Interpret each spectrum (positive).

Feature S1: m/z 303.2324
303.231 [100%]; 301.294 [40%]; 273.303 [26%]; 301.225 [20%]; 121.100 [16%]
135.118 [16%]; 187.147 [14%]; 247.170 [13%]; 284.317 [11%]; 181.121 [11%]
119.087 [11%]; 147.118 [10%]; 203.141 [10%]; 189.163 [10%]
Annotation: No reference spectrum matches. No formula scored well. Losses from the precursor: C4H8 to 247.170. By mass alone: 147.118 C11H15+, 135.118 C10H15+, 119.087 C9H11+. RT = 9.7 min

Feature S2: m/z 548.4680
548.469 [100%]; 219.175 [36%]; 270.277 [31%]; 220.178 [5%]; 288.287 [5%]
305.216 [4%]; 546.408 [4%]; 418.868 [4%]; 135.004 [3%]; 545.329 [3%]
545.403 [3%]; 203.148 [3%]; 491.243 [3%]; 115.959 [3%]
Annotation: Best ion formula, uncertain: C34H62NO4+. RT = 9.8 min

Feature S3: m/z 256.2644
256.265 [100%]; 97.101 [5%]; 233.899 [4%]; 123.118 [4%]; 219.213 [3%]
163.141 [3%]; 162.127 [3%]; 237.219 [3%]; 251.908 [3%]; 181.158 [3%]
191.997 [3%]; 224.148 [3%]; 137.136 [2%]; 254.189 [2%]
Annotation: Best ion formula, uncertain: C16H34NO+. RT = 9.9 min

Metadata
Sample origin: Mus musculus
Instrument: maXis
Material: placenta
Treatment: control with PIC
Data set: CalTech murine model autism study
